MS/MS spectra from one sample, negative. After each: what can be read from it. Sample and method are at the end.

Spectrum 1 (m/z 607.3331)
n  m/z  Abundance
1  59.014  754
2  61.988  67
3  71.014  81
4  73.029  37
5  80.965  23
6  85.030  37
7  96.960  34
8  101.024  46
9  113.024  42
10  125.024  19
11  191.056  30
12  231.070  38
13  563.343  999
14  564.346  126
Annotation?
C29H51O13-; most likely C29H52O13 as [M-H]-. No structure assigned. (p = 0.86). Collision energy 27.5.
Fragment ions: m/z 563.343 C28H51O11- (loss of CO2); m/z 113.024 C5H5O3-; m/z 101.024 C4H5O3-; m/z 71.014 C3H3O2-; m/z 59.014 C2H3O2-

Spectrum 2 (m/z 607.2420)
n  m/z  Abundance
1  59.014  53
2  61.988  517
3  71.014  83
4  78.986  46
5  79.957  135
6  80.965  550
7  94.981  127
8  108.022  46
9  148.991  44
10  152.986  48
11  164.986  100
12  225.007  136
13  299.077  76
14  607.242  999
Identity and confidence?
Ion formula probably C27H43O13S-. (p = 0.63). Collision energy 27.5.
Fragment ions: m/z 607.242 C27H43O13S- (precursor); m/z 225.007 C6H9O7S-; m/z 164.986 C4H5O5S-; m/z 152.986 C3H5O5S-; m/z 148.991 C4H5O4S-; m/z 94.981 CH3O3S-; m/z 80.965 HO3S-; m/z 78.986 CH3O2S-; m/z 71.014 C3H3O2-; m/z 59.014 C2H3O2-

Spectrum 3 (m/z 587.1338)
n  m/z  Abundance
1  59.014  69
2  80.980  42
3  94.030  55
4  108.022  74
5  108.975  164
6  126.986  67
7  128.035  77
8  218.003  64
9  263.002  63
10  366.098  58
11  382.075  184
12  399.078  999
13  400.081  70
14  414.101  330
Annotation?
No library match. No formula scored well. By mass alone: 128.035 C5H6NO3-, 94.030 C5H4NO-, 59.014 C2H3O2-. Collision energy 27.5.

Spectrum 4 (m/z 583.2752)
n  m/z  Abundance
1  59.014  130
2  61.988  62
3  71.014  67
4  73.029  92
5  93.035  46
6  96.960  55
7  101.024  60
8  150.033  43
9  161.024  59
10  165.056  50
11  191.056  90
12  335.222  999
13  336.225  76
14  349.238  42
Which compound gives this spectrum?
C29H43O12-; most likely C29H44O12 as [M-H]-. No structure assigned. Likely class: Prenol lipids. (p = 0.80). Collision energy 27.5.
Fragment ions: m/z 349.238 C21H33O4-; m/z 335.222 C20H31O4-; m/z 191.056 C7H11O6-; m/z 165.056 C9H9O3-; m/z 161.024 C9H5O3-; m/z 101.024 C4H5O3-; m/z 93.035 C6H5O-; m/z 73.029 C3H5O2-; m/z 71.014 C3H3O2-; m/z 59.014 C2H3O2-

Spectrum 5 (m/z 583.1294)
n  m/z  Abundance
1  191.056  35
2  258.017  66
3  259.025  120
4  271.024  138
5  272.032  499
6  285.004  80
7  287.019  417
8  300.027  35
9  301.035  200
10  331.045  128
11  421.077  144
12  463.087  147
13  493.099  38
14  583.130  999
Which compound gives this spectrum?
Tentatively Neomangiferin, O=c1c2cc(OC3OC(CO)C(O)C(O)C3O)c(O)cc2oc2cc(O)c(C3OC(CO)C(O)C(O)C3O)c(O)c12 or a related isomer (C25H28O16, [M-H]-). Likely class: Benzopyrans. (p = 0.62). Collision energy 27.5.
Fragment ions: m/z 583.130 C25H27O16- (precursor); m/z 493.099 C22H21O13- (loss of C3H6O3); m/z 421.077 C19H17O11-; m/z 301.035 C15H9O7-; m/z 272.032 C14H8O6-•; m/z 259.025 C13H7O6-; m/z 191.056 C7H11O6-

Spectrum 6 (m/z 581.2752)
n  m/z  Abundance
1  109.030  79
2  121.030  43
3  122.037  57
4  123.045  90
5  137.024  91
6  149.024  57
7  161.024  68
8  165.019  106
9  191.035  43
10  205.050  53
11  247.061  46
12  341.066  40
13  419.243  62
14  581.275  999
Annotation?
C33H41O9-; most likely C33H42O9 as [M-H]-. No structure assigned. (p = 0.88). Collision energy 27.5.
Fragment ions: m/z 581.275 C33H41O9- (precursor); m/z 247.061 C13H11O5-; m/z 205.050 C11H9O4-; m/z 191.035 C10H7O4-; m/z 165.019 C8H5O4-; m/z 161.024 C9H5O3-; m/z 149.024 C8H5O3-; m/z 137.024 C7H5O3-; m/z 123.045 C7H7O2-; m/z 122.037 C7H6O2-•; m/z 121.030 C7H5O2-; m/z 109.030 C6H5O2-

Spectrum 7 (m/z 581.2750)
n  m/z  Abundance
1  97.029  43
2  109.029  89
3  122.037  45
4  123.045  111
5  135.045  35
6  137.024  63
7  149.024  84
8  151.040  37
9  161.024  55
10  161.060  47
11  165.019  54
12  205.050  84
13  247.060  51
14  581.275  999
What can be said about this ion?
C33H41O9-; most likely C33H42O9 as [M-H]-. No structure assigned. (p = 0.90). Collision energy 27.5.
Fragment ions: m/z 581.275 C33H41O9- (precursor); m/z 205.050 C11H9O4-; m/z 165.019 C8H5O4-; m/z 161.060 C10H9O2-; m/z 161.024 C9H5O3-; m/z 151.040 C8H7O3-; m/z 149.024 C8H5O3-; m/z 137.024 C7H5O3-; m/z 135.045 C8H7O2-; m/z 123.045 C7H7O2-; m/z 122.037 C7H6O2-•; m/z 109.029 C6H5O2-; m/z 97.029 C5H5O2-

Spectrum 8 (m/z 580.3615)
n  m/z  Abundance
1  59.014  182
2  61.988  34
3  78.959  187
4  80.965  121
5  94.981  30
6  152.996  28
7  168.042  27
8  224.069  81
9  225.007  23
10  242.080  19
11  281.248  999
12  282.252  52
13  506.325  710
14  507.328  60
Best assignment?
Tentatively the lipid LPC 18:1 (C26H52NO7P, [M+CH3COO]-). (p = 0.58). Collision energy 27.5.
Fragment ions: m/z 506.325 C25H49NO7P- (loss of C3H6O2); m/z 281.248 C18H33O2-; m/z 224.069 C7H15NO5P-; m/z 78.959 O3P-; m/z 59.014 C2H3O2-

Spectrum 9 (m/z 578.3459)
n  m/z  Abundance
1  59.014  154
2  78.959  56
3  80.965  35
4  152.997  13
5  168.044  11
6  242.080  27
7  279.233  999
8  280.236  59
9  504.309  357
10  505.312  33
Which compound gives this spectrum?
Tentatively the lipid LPC 18:2 (C26H50NO7P, [M+CH3COO]-). (p = 0.50). Collision energy 27.5.
Fragment ions: m/z 504.309 C25H47NO7P- (loss of C3H6O2); m/z 279.233 C18H31O2-; m/z 78.959 O3P-; m/z 59.014 C2H3O2-

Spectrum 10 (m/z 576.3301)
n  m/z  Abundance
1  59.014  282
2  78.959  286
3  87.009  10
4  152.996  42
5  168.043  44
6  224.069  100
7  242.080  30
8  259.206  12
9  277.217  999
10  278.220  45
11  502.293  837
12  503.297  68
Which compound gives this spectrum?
C28H51NO9P-; most likely C26H48NO7P as [M+CH3COO]-. No structure assigned. Likely class: Glycerophospholipids. (p = 0.85). Collision energy 27.5.
Fragment ions: m/z 502.293 C25H45NO7P- (loss of C3H6O2); m/z 277.217 C18H29O2-; m/z 224.069 C7H15NO5P-; m/z 168.043 C4H11NO4P-; m/z 152.996 C3H6O5P-; m/z 78.959 O3P-; m/z 59.014 C2H3O2-

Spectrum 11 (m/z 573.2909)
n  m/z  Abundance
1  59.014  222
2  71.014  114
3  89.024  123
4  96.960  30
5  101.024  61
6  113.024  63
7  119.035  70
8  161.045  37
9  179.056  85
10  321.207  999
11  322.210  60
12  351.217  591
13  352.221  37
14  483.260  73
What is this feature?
Ion formula probably C28H45O12-. Collision energy 27.5.

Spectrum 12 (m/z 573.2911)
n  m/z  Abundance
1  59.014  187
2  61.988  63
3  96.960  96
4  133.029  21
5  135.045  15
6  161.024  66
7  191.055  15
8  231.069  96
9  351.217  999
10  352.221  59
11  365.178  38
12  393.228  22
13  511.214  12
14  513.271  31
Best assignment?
C28H45O12-; most likely C26H42O10 as [M+CH3COO]-. No structure assigned. Collision energy 27.5.

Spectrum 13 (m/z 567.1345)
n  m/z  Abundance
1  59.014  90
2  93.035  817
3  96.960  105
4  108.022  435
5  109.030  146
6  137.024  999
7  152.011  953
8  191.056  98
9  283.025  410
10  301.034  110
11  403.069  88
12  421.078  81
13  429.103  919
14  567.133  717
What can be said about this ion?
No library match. No formula scored well. By mass alone: 109.030 C6H5O2-, 93.035 C6H5O-, 59.014 C2H3O2-. Collision energy 27.5.

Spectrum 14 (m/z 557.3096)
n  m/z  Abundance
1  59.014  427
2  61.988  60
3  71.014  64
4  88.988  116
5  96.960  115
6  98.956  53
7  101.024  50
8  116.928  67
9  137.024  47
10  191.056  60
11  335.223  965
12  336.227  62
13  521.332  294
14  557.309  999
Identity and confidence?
C26H50ClO10-; most likely C26H50O10 as [M+Cl]-. No structure assigned. Collision energy 27.5.

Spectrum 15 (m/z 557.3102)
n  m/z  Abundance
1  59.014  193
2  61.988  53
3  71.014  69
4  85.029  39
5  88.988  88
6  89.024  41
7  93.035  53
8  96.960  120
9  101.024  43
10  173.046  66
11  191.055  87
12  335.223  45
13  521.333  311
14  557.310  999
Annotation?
Ion formula probably C26H50ClO10-. (p = 0.76). Collision energy 27.5.
Fragment ions: m/z 557.310 C26H50ClO10- (precursor); m/z 521.333 C26H49O10- (loss of HCl); m/z 173.046 C7H9O5-; m/z 101.024 C4H5O3-; m/z 93.035 C6H5O-; m/z 89.024 C3H5O3-; m/z 88.988 C2HO4-; m/z 85.029 C4H5O2-; m/z 71.014 C3H3O2-; m/z 59.014 C2H3O2-

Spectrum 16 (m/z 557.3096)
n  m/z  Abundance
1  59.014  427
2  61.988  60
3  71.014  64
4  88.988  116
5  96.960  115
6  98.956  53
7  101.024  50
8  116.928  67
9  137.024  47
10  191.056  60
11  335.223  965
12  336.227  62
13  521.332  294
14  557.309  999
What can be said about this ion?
C26H50ClO10-; most likely C26H50O10 as [M+Cl]-. No structure assigned. Collision energy 27.5.

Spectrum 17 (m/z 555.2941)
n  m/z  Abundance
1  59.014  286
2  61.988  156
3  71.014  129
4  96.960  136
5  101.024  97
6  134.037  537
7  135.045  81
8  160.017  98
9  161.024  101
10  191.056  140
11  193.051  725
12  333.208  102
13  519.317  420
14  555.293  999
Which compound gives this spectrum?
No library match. No formula scored well. By mass alone: 101.024 C4H5O3-, 71.014 C3H3O2-, 59.014 C2H3O2-. Collision energy 27.5.

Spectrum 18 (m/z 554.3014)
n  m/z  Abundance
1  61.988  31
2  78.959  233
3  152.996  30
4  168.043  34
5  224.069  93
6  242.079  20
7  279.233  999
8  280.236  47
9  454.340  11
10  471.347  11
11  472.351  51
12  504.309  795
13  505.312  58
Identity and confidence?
Probably LPC 18:2, C26H50NO7P, as [M+Cl]-. (p = 0.71). Collision energy 27.5.
Fragment ions: m/z 279.233 C18H31O2-

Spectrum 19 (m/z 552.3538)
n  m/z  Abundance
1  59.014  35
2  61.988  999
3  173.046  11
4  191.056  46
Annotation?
Ion formula probably C30H50NO8-. (p = 0.89). Collision energy 27.5.
Fragment ions: m/z 191.056 C7H11O6-

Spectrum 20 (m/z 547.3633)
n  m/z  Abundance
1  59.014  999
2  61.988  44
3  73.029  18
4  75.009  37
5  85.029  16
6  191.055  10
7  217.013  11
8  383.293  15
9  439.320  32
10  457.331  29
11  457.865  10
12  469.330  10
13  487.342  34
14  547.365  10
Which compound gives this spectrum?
Ion formula probably C32H51O7-. (p = 0.87). Collision energy 27.5.
Fragment ions: m/z 547.365 C32H51O7- (precursor); m/z 59.014 C2H3O2-

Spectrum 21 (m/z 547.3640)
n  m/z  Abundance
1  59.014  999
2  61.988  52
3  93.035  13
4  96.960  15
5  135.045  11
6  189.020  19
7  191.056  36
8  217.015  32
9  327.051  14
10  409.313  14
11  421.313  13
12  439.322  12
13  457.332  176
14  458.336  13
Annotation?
Ion formula probably C32H51O7-. (p = 0.72). Collision energy 27.5.
Fragment ions: m/z 457.332 C29H45O4- (loss of C3H6O3); m/z 59.014 C2H3O2-

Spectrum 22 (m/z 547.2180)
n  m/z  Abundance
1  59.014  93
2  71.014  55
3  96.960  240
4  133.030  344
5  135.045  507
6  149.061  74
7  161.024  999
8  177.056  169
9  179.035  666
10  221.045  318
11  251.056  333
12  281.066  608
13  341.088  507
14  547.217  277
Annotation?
Tentatively CC1=CC(=O)CC(C)(C)C1(O)C=CC(C)OC1OC(COC(=O)C=Cc2ccc(O)c(O)c2)C(O)C(O)C1O or a related isomer (C28H36O11, [M-H]-). (p = 0.51). Collision energy 27.5.
Fragment ions: m/z 547.217 C28H35O11- (precursor); m/z 341.088 C15H17O9-; m/z 281.066 C13H13O7-; m/z 251.056 C12H11O6-; m/z 221.045 C11H9O5-; m/z 179.035 C9H7O4-; m/z 177.056 C10H9O3-; m/z 161.024 C9H5O3-; m/z 149.061 C9H9O2-; m/z 135.045 C8H7O2-; m/z 133.030 C8H5O2-; m/z 71.014 C3H3O2-; m/z 59.014 C2H3O2-
Ranked candidates for C28H36O11 [M-H]-: CC1=CC(=O)CC(C)(C)C1(O)C=CC(C)OC1OC(COC(=O)C=Cc2ccc(O)c(O)c2)C(O)C(O)C1O 0.20; CC(=O)C=CC1=C(C)C(O)C(OC2OC(COC(=O)C=Cc3ccc(O)c(O)c3)C(O)C(O)C2O)CC1(C)C 0.16; none of these 0.64

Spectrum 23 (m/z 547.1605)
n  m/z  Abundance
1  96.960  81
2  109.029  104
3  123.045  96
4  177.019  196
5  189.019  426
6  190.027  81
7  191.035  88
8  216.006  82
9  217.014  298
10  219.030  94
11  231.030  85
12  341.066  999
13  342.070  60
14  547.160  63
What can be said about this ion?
C30H27O10-; most likely C30H28O10 as [M-H]-. No structure assigned. (p = 0.83). Collision energy 27.5.
Fragment ions: m/z 547.160 C30H27O10- (precursor); m/z 341.066 C18H13O7-; m/z 231.030 C12H7O5-; m/z 219.030 C11H7O5-; m/z 191.035 C10H7O4-; m/z 177.019 C9H5O4-; m/z 123.045 C7H7O2-; m/z 109.029 C6H5O2-

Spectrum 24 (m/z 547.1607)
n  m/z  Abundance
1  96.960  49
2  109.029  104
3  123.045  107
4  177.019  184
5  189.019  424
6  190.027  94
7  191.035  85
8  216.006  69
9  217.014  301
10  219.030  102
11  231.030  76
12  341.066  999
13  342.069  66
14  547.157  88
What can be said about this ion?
C30H27O10-; most likely C30H28O10 as [M-H]-. No structure assigned. (p = 0.83). Collision energy 27.5.
Fragment ions: m/z 547.157 C30H27O10- (precursor); m/z 341.066 C18H13O7-; m/z 231.030 C12H7O5-; m/z 219.030 C11H7O5-; m/z 191.035 C10H7O4-; m/z 177.019 C9H5O4-; m/z 123.045 C7H7O2-; m/z 109.029 C6H5O2-

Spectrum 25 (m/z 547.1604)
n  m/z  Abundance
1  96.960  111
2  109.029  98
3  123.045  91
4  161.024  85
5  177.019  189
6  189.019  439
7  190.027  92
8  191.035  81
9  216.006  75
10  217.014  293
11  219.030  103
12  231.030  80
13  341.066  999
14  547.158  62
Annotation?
C30H27O10-; most likely C30H28O10 as [M-H]-. No structure assigned. (p = 0.83). Collision energy 27.5.
Fragment ions: m/z 547.158 C30H27O10- (precursor); m/z 341.066 C18H13O7-; m/z 231.030 C12H7O5-; m/z 219.030 C11H7O5-; m/z 191.035 C10H7O4-; m/z 177.019 C9H5O4-; m/z 161.024 C9H5O3-; m/z 123.045 C7H7O2-; m/z 109.029 C6H5O2-

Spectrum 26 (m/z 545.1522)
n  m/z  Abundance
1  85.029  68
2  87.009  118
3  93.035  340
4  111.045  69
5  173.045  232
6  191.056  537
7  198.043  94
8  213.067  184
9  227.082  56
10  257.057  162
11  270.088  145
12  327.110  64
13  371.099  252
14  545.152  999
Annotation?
Ion formula probably C23H29O15-. (p = 0.66). Collision energy 27.5.
Fragment ions: m/z 545.152 C23H29O15- (precursor); m/z 371.099 C16H19O10-; m/z 327.110 C15H19O8-; m/z 191.056 C7H11O6-; m/z 173.045 C7H9O5-; m/z 111.045 C6H7O2-; m/z 93.035 C6H5O-; m/z 87.009 C3H3O3-; m/z 85.029 C4H5O2-

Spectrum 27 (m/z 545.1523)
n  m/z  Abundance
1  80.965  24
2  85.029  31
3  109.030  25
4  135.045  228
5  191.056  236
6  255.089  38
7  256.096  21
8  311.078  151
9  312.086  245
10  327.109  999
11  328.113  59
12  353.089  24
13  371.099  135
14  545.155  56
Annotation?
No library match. Ranked ion formulas (unconfirmed): C23H29O15- (90% of fragment height). If right, neutral C23H30O15, [M-H]-. If C23H29O15-: main product ions: 371.099 C16H19O10-, 327.109 C15H19O8-, 311.078 C14H15O8-, 191.056 C7H11O6-, 135.045 C8H7O2-. Collision energy 27.5.

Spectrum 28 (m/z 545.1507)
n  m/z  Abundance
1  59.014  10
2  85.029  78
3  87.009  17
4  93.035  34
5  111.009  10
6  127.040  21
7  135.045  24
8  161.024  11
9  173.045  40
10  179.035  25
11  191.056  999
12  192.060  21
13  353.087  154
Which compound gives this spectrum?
Ion formula probably C23H29O15-. (p = 0.60). Collision energy 27.5.
Fragment ions: m/z 353.087 C16H17O9-; m/z 191.056 C7H11O6-; m/z 173.045 C7H9O5-; m/z 85.029 C4H5O2-

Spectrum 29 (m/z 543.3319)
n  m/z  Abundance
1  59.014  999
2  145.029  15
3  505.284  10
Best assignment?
Ion formula probably C32H47O7-. (p = 0.59). Collision energy 27.5.
Fragment ions: m/z 59.014 C2H3O2-
Ranked candidates for C32H48O7 [M-H]-: Acantrifoic acid A, C=C(CO)C1CCC2(C(=O)O)CCC3(C)C(CCC4C5(C)CCC(OC(C)=O)C(C)(C(=O)O)C5CCC43C)C12 0.26; none of these 0.74

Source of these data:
Species named by the depositors: Coffea arabica
Acquired on: Q Exactive
Title: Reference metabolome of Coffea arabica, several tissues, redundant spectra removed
